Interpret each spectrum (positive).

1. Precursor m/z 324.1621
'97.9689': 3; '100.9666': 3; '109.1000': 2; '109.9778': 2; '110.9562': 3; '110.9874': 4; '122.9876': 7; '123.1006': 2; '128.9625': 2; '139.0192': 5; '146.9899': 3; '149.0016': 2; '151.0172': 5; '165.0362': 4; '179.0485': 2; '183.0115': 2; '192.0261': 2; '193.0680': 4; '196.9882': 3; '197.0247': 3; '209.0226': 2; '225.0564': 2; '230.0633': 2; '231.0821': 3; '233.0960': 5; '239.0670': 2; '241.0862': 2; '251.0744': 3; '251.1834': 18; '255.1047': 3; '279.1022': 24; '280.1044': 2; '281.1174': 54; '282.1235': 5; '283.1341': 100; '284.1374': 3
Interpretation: Likely iron adduct ion: FeC16H30NO2+.

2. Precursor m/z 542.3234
'60.0789': 3; '69.0709': 2; '86.0965': 26 (C5H12N+); '104.1072': 73 (C5H14NO+); '105.1098': 4; '107.1125': 2; '146.9809': 39 (C2H5NaO4P+); '148.9604': 3; '170.0011': 7; '177.1280': 2; '184.0172': 3; '184.0733': 8; '197.0533': 3; '206.0184': 3; '253.1701': 3; '274.1765': 3; '279.1655': 2; '282.1292': 5; '283.1329': 5 (C18H19O3+); '327.1653': 2; '337.2740': 15 (C21H37O3+); '357.1040': 5; '359.2552': 3; '375.2539': 2; '387.1886': 2; '405.2627': 4; '424.3321': 2; '432.1489': 2; '481.2000': 3; '481.2319': 2; '483.1740': 2; '483.2467': 100 (C23H41NaO7P+ (loss of C3H9N)); '484.2547': 6; '489.3504': 3; '497.0571': 2; '542.3190': 90 (C26H50NNaO7P+ (precursor))
Interpretation: Ion C26H50NNaO7P+, likely [M+Na]+ of C26H50NO7P; structure open. Class: Glycerophospholipids.

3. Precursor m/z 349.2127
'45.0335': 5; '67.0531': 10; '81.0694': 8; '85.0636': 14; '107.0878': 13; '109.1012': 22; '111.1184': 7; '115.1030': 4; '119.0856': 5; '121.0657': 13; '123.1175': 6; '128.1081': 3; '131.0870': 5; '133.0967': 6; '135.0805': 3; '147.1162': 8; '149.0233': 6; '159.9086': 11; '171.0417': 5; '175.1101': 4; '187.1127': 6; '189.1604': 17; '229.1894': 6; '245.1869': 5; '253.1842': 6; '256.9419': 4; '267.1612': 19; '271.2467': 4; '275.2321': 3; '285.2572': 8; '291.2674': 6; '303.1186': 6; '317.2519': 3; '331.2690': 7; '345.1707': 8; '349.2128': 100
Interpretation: Low-mass fragments fit 147.1162 C11H15+, 135.0805 C9H11O+, 133.0967 C5H13N2O2+, 119.0856 C9H11+, 109.1012 C8H13+, 81.0694 C6H9+, 45.0335 C2H5O+. No formula scored well. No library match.

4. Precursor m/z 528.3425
'44.0499': 4; '46.0650': 1; '83.0859': 2; '86.0967': 16 (C5H12N+); '89.0592': 1; '93.0690': 3; '99.0796': 2; '104.1071': 61 (C5H14NO+); '131.0867': 2; '146.9810': 1; '202.1022': 3; '279.1464': 1; '311.2917': 1; '339.2895': 1; '371.2557': 2; '387.2853': 13; '388.2885': 3; '396.2290': 1; '411.3159': 1; '419.7160': 1; '457.3352': 1; '469.2675': 100 (C23H43NaO6P+ (loss of C3H9N)); '470.2697': 4; '474.3238': 2; '528.3395': 67 (C26H52NNaO6P+ (precursor))
Interpretation: Likely the lipid LPC O-18:2 (C26H52NO6P, [M+Na]+).

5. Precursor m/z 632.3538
'43.0544': 1; '86.0967': 9 (C5H12N+); '87.0444': 1; '90.9746': 1; '104.1004': 1; '113.0973': 1; '133.0834': 1; '146.9816': 2 (C2H5NaO4P+); '184.0724': 2; '191.1210': 1; '196.0571': 1; '278.2162': 1; '305.9790': 1; '419.1300': 1; '427.3056': 1; '449.2847': 15 (C24H42NaO6+); '450.2920': 1; '469.6977': 1; '568.3289': 1; '573.1874': 1; '573.2764': 36 (C26H47NaO10P+ (loss of C3H9N)); '574.2789': 4; '586.2072': 1; '610.7884': 1; '629.9170': 1; '632.3523': 100 (C29H56NNaO10P+ (precursor))
Interpretation: Likely the lipid PC 21:1;O2 (C29H56NO10P, [M+Na]+).

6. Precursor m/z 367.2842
'55.0543': 7 (C4H7+); '57.0700': 5 (C4H9+); '69.0691': 7 (C5H9+); '79.0541': 8 (C6H7+); '81.0698': 14 (C6H9+); '83.0859': 7 (C6H11+); '95.0852': 17 (C7H11+); '107.0852': 5 (C8H11+); '109.1006': 5 (C8H13+); '123.0796': 8 (C8H11O+); '123.1159': 7 (C9H15+); '133.1001': 6 (C10H13+); '135.1163': 6 (C10H15+); '145.1018': 5 (C11H13+); '149.1316': 5 (C11H17+); '159.1175': 6; '163.1109': 5 (C11H15O+); '177.1280': 11 (C12H17O+); '191.1415': 5; '191.1781': 8 (C14H23+); '205.1941': 11 (C15H25+); '215.1781': 18; '225.1844': 11 (C14H25O2+); '229.1927': 6; '233.1878': 16; '243.1729': 5; '247.2046': 15 (C17H27O+); '271.2405': 10 (C20H31+ (loss of C2H8O4)); '285.2579': 10 (C21H33+ (loss of CH6O4)); '303.2678': 10 (C21H35O+ (loss of CH2O2 + H2O)); '307.2610': 5; '313.2499': 38; '321.2770': 7 (C21H37O2+ (loss of CH2O2)); '331.2618': 100 (C22H35O2+ (loss of 2 H2O)); '332.2646': 6; '349.2718': 24 (C22H37O3+ (loss of H2O))
Interpretation: Ion C22H39O4+, likely [M+H]+ of C22H38O4; structure open.
Ranked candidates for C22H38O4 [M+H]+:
- 7-[2-(3-hydroxydec-1-enyl)-5-oxocyclopentyl]heptanoic acid, CCCCCCCC(O)C=CC1CCC(=O)C1CCCCCCC(=O)O (0.08)
- CCCCCC(O)C=CC1CCC(=O)C1CCCCC(C)(C)CC(=O)O (0.06)
- CCCCC(C)(C)C=CCC1C(O)CC(=O)C1CCCCCCC(=O)O (0.05)
- CCCCCCC(O)C=CC1CCC(=O)C1CCCCCCCC(=O)O (0.04)
- something else (0.77)

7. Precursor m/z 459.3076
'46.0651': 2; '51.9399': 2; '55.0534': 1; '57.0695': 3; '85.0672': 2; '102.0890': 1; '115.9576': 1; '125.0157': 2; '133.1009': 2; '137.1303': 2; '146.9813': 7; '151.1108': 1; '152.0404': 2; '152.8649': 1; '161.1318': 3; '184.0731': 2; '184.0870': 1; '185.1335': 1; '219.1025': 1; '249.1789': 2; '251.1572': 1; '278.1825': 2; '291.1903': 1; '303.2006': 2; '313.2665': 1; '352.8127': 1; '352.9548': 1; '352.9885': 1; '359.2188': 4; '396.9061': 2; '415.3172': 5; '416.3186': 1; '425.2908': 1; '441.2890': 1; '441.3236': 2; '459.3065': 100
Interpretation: Mass differences fit CO2 to 415.3172. Low-mass fragments fit 161.1318 C12H17+, 133.1009 C10H13+, 57.0695 C4H9+, 55.0534 C4H7+, 46.0651 C2H8N+. No formula scored well. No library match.

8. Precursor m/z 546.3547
'60.0813': 3; '86.0599': 1; '86.0967': 8 (C5H12N+); '104.1069': 70 (C5H14NO+); '124.9994': 4 (C2H6O4P+); '146.9819': 3; '148.9860': 1; '184.0724': 88 (C5H15NO4P+); '185.0754': 3; '206.0537': 1; '258.1094': 3; '339.2861': 1; '363.2850': 2; '486.2641': 1; '487.2687': 5; '528.3425': 13 (C28H51NO6P+ (loss of H2O)); '546.3533': 100 (C28H53NO7P+ (precursor))
Interpretation: Likely the lipid LPC 20:3 (C28H52NO7P, [M+H]+).

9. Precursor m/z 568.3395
'45.0343': 2; '86.0959': 13 (C5H12N+); '89.0584': 1; '98.9837': 1; '104.1070': 100 (C5H14NO+); '105.1102': 1; '120.9653': 3; '146.9794': 8; '163.1090': 2; '184.0712': 29; '206.0143': 3; '363.2899': 4 (C23H39O3+); '371.2519': 1; '415.7037': 2; '416.2090': 1; '449.1980': 2; '483.2471': 2; '509.2633': 71 (C25H43NaO7P+ (loss of C3H9N)); '510.2628': 6; '550.3304': 2; '550.3561': 1; '568.3378': 68 (C28H52NNaO7P+ (precursor))
Interpretation: Ion C28H52NNaO7P+, likely [M+Na]+ of C28H52NO7P; structure open. Class: Glycerophospholipids.

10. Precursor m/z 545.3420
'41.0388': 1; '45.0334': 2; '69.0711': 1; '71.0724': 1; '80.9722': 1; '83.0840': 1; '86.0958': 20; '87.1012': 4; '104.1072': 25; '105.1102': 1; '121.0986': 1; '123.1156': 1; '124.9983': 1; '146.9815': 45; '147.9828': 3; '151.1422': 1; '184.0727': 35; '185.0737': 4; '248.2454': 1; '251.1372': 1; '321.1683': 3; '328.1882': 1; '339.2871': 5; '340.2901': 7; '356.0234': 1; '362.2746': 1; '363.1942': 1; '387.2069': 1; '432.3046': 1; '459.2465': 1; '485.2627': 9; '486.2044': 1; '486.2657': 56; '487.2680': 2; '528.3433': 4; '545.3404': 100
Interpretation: Low-mass fragments fit 104.1072 C5H14NO+, 86.0958 C5H12N+. Possible markers: 104.1072 (choline). No formula scored well. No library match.

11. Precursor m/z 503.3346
'76.0474': 2; '111.1126': 1; '112.0752': 3; '119.0851': 1 (C9H11+); '120.9660': 2; '148.1171': 2; '164.0050': 1; '169.0676': 2; '171.1159': 2 (C13H15+); '211.0907': 1; '240.0993': 2; '245.1519': 2; '262.8773': 1; '281.1706': 26 (C14H26NaO4+); '282.1751': 3; '287.1659': 2; '289.1774': 12 (C16H26NaO3+); '306.2458': 1; '307.1839': 1; '317.2047': 4; '335.0232': 1; '335.2181': 2 (C18H32NaO4+); '337.2326': 2; '362.2724': 3; '362.2967': 1; '363.2849': 3 (C21H40NaO3+); '431.2785': 2; '449.3046': 1; '459.2471': 2; '459.3418': 2 (C27H48NaO4+ (loss of CO2)); '460.2453': 5; '471.3318': 2; '480.7420': 1; '485.3153': 3; '486.9964': 2; '503.3322': 100 (C28H48NaO6+ (precursor))
Interpretation: Ion formula probably C28H48NaO6+.
Ranked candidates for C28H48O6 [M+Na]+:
- Brassinolide, CC(C)C(C)C(O)C(O)C(C)C1CCC2C3COC(=O)C4CC(O)C(O)CC4(C)C3CCC12C (0.10)
- something else (0.90)

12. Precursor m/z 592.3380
'45.0341': 1; '86.0965': 10 (C5H12N+); '104.1069': 100 (C5H14NO+); '146.9802': 2; '409.2680': 2; '533.2625': 62 (C27H43NaO7P+ (loss of C3H9N)); '534.2629': 4; '592.3359': 53 (C30H52NNaO7P+ (precursor))
Interpretation: Tentatively the lipid LPC 22:5 (C30H52NO7P, [M+Na]+).

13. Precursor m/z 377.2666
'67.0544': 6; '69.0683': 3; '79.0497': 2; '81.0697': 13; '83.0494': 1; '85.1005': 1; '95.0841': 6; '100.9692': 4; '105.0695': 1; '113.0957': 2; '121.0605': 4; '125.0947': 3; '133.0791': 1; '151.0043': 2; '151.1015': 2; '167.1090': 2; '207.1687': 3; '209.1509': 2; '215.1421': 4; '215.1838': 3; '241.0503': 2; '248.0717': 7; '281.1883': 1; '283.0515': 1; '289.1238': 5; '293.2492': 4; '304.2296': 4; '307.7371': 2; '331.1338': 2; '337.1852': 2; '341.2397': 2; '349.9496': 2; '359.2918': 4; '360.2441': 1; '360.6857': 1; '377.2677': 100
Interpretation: Low-mass fragments fit 113.0957 C7H13O+, 105.0695 C8H9+, 85.1005 C6H13+, 83.0494 C5H7O+, 81.0697 C6H9+, 67.0544 C5H7+. No formula scored well. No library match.

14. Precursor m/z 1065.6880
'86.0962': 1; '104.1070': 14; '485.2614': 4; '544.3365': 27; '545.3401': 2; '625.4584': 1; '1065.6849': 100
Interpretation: Ion formula C52H104N2NaO14P2+; adduct and structure open.

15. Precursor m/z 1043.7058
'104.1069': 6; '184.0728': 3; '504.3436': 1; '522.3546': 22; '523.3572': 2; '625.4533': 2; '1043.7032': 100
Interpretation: Ion formula C52H105N2O14P2+; adduct and structure open.

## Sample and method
Species: Homo sapiens
Mass spectrometer: 6545 Q-TOF LC/MS
Title: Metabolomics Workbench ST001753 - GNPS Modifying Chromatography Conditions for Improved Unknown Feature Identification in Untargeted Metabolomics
